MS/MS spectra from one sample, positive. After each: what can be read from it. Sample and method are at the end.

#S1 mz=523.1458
120.059 6
138.053 9
159.073 9
170.037 15
215.032 36
216.027 11
217.086 6
219.105 24
233.037 15
293.105 11 C15H17O6+
313.130 10 C15H21O7+
323.143 8 C15H24NaO6+
331.104 127
332.102 11
362.085 12
377.081 22 C16H18NaO9+
445.155 10
523.147 999 C22H28NaO13+ (precursor)
Call: Ion C22H28NaO13+, likely [M+Na]+ of C22H28O13; structure open. RT = 109 s.
Structure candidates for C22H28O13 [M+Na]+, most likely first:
  COc1cc2ccc(=O)oc2cc1OC1OC(COC2OC(C)C(O)C(O)C2O)C(O)C(O)C1O, p=0.31
  COc1cc(OC2OC(COC3OC(C)C(O)C(O)C3O)C(O)C(O)C2O)c2oc(=O)ccc2c1, p=0.10
  COc1cc2ccc(=O)oc2cc1OC1OC(CO)C(O)C(O)C1OC1OC(C)C(O)C(O)C1O, p=0.04
  other, p=0.55

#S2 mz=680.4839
91.051 30
147.119 49
251.046 169 C12H12O4P+
307.116 42
327.079 207
383.086 39
383.140 403 C22H24O4P+
384.143 95
385.166 24
418.194 23
439.203 597 C26H32O4P+
440.207 157
495.198 39
495.266 983 C30H40O4P+
496.268 294
551.329 489 C34H48O4P+
552.336 140
607.392 711 C38H56O4P+ (loss of C4H11N)
608.401 203
609.399 39
649.521 29
663.452 999 C42H64O4P+ (loss of NH3)
664.393 24
664.461 436
665.456 49
Call: Likely Tris(2,4-di-tert-butylphenyl)phosphate, CC(C)(C)c1ccc(OP(=O)(Oc2ccc(C(C)(C)C)cc2C(C)(C)C)Oc2ccc(C(C)(C)C)cc2C(C)(C)C)c(C(C)(C)C)c1 (C42H63O4P, [M+NH4]+). RT = 412 s.
Structure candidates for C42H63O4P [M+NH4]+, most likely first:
  Tris(2,4-di-tert-butylphenyl)phosphate, CC(C)(C)c1ccc(OP(=O)(Oc2ccc(C(C)(C)C)cc2C(C)(C)C)Oc2ccc(C(C)(C)C)cc2C(C)(C)C)c(C(C)(C)C)c1, p=0.84
  other, p=0.16

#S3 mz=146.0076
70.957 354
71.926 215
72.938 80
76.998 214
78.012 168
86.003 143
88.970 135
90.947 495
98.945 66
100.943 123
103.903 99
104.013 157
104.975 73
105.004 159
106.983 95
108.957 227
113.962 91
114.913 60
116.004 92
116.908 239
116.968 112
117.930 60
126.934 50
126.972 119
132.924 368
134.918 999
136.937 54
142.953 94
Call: Reads as inorganic or metal-containing ion. A better scan would help confirm this. RT = 470 s

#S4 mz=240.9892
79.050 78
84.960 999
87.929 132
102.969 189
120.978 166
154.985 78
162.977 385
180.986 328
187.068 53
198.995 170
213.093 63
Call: Reads as inorganic or metal-containing ion. RT = 476 s

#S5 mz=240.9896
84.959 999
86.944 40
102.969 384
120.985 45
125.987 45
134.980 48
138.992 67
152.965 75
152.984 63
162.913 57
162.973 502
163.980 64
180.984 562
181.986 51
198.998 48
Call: Reads as inorganic or metal-containing ion. RT = 471 s

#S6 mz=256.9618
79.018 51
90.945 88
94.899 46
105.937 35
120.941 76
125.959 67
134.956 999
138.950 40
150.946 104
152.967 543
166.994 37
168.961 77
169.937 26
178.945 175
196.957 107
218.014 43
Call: Reads as inorganic or metal-containing ion. RT = 478 s

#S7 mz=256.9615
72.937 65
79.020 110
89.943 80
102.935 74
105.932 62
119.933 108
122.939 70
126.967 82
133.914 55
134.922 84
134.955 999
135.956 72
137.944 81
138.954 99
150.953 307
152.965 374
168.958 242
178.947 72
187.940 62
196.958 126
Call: Reads as inorganic or metal-containing ion. RT = 481 s

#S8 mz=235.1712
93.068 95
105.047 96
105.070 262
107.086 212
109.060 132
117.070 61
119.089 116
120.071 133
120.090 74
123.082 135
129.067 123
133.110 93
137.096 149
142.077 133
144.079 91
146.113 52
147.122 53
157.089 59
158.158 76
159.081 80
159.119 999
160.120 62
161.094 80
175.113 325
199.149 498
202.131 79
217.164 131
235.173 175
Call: Tentative composition C15H23O2+. RT = 183 s

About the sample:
MS platform: Maxis II HD Bruker q-TOF
Preparation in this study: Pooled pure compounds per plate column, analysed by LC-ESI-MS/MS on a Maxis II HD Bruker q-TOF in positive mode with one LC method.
This injection: run type: standard
Project: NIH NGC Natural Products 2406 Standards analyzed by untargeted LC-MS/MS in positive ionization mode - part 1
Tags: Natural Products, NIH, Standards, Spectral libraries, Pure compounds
